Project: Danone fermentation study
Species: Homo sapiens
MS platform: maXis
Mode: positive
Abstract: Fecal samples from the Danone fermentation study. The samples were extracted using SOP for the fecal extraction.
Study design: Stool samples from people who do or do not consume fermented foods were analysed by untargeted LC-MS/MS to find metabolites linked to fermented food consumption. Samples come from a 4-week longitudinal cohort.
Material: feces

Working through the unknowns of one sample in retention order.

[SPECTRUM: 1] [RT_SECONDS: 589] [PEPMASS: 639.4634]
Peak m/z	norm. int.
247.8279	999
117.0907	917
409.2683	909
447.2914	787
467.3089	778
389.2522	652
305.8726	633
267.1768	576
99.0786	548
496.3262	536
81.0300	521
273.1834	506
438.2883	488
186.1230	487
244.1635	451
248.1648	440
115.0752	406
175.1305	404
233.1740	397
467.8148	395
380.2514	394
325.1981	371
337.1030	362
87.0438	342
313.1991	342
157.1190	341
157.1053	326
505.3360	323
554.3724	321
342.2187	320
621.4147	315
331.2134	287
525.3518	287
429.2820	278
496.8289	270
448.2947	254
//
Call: Low-mass fragments fit 117.0907 C6H13O2+, 115.0752 C6H11O2+, 87.0438 C4H7O2+. No confident formula. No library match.

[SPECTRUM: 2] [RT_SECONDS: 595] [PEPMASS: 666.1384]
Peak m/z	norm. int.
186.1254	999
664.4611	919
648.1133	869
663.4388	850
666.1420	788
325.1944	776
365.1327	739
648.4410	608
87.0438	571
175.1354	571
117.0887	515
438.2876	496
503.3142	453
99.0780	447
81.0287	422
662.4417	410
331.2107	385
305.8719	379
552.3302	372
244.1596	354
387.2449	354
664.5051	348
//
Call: Reads as inorganic or metal-containing ion. A better scan would help confirm this.

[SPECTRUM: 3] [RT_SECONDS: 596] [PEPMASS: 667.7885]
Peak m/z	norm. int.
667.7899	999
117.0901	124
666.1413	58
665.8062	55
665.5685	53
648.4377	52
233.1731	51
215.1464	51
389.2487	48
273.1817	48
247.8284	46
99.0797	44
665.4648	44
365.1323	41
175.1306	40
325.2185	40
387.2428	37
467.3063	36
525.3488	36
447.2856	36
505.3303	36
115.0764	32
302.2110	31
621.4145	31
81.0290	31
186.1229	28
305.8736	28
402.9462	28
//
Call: Reads as inorganic or metal-containing ion. A better scan would help confirm this.

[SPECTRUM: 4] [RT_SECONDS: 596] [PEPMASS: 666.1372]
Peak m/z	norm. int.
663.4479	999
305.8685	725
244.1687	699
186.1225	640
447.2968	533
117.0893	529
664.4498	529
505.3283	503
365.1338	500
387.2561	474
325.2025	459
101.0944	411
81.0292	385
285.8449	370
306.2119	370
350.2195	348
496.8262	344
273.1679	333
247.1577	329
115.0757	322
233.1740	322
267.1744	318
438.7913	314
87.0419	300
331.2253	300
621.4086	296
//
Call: Reads as inorganic or metal-containing ion. A better scan would help confirm this.

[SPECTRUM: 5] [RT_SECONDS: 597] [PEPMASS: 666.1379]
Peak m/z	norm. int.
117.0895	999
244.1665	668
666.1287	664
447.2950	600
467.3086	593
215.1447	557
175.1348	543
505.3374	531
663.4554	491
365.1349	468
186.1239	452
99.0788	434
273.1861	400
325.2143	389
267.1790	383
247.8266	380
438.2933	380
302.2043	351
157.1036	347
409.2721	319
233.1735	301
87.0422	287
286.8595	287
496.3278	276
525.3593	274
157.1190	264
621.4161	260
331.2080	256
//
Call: Reads as inorganic or metal-containing ion. A better scan would help confirm this.

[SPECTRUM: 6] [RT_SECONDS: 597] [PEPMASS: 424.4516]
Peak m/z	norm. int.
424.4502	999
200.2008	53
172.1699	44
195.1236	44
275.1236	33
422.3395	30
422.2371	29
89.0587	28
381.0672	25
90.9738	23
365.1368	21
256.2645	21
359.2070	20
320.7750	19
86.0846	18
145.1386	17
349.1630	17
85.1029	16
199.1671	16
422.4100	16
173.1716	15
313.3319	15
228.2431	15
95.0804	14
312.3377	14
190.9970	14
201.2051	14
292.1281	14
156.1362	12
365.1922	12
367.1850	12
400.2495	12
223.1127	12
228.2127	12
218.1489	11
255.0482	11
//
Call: Peaks explained: 200.2008 C12H26NO+, 172.1699 C10H22NO+. Ion formula probably C28H58NO+.

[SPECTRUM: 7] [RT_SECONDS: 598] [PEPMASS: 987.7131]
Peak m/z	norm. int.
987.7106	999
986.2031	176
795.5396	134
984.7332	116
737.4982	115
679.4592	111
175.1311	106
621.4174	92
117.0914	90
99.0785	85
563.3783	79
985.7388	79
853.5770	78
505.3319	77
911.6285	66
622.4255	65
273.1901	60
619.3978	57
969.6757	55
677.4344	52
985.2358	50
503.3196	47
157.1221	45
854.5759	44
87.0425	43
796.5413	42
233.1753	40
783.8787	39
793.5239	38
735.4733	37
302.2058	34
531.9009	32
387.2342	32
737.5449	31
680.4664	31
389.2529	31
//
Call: Low-mass fragments fit 157.1221 C9H17O2+, 117.0914 C6H13O2+. No confident formula. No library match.

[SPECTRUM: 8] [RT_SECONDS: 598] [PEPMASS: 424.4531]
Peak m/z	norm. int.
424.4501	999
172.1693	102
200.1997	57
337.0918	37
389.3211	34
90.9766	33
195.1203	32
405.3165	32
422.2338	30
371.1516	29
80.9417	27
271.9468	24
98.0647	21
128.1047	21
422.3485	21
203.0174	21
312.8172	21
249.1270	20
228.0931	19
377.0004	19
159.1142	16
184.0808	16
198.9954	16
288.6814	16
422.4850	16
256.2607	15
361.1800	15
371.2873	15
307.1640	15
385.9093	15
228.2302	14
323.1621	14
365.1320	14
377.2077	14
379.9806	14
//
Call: Ion formula probably C28H58NO+. A better scan would help confirm this.

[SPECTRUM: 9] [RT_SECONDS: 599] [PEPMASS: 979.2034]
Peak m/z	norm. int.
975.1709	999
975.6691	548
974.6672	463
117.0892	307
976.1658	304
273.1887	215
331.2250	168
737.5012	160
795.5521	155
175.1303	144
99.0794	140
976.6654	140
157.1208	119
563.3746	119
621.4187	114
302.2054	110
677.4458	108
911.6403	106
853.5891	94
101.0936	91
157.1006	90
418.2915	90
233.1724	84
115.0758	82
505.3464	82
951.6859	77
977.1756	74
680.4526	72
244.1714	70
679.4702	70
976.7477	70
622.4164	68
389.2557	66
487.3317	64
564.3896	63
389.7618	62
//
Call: Low-mass fragments fit 157.1006 C12H13+, 115.0758 C6H11O2+. No confident formula. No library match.

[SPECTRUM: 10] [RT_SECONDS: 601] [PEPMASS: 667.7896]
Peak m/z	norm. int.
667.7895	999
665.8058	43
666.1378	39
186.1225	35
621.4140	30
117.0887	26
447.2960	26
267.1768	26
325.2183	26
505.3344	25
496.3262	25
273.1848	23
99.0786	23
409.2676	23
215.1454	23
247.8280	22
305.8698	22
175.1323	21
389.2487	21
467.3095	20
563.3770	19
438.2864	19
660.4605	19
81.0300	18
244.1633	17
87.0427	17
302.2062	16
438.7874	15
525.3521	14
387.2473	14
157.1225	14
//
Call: Reads as inorganic or metal-containing ion. A better scan would help confirm this.

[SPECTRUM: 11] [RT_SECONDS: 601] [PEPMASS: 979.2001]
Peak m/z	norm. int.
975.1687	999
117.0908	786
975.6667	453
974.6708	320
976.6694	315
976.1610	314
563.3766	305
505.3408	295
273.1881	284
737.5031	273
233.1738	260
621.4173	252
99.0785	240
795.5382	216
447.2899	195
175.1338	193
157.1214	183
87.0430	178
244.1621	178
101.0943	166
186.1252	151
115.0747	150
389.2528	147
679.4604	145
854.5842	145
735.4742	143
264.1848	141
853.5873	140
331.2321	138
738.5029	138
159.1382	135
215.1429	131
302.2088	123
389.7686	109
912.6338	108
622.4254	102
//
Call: Low-mass fragments fit 159.1382 C9H19O2+, 117.0908 C6H13O2+, 87.0430 C4H7O2+. No confident formula. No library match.

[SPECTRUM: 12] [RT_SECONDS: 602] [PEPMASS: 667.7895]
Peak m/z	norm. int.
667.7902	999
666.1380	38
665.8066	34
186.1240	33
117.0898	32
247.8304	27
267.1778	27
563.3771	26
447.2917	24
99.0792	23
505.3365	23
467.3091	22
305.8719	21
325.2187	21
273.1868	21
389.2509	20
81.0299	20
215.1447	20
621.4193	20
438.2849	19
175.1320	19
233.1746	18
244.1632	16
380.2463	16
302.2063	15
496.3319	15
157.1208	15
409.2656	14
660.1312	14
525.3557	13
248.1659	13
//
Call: Reads as inorganic or metal-containing ion. A better scan would help confirm this.

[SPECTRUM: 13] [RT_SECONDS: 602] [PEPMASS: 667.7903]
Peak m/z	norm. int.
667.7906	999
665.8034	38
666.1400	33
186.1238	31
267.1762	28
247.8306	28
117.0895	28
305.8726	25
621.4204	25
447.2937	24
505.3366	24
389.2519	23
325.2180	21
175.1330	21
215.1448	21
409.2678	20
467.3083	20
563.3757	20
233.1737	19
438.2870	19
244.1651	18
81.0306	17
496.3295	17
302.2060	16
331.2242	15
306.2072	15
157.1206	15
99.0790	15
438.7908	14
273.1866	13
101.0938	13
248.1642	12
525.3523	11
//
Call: Reads as inorganic or metal-containing ion. A better scan would help confirm this.

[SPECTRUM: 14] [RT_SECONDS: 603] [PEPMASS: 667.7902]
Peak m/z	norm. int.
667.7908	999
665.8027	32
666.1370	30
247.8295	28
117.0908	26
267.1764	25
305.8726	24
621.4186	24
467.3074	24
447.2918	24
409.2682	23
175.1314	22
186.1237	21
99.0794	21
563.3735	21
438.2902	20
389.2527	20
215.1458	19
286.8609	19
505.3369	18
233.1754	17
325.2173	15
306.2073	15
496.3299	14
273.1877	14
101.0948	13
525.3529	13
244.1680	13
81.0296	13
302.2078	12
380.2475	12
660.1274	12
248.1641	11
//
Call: Reads as inorganic or metal-containing ion. A better scan would help confirm this.

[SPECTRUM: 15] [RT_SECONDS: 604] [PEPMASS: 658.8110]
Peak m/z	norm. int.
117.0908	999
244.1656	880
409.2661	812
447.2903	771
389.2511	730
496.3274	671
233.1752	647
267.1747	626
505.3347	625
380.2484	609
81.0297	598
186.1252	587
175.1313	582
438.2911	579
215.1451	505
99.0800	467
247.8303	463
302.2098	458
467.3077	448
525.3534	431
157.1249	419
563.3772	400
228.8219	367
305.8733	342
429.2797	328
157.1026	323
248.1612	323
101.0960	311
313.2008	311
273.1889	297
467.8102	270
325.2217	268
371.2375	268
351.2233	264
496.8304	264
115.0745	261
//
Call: Low-mass fragments fit 117.0908 C6H13O2+, 101.0960 C6H13O+. No confident formula. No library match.
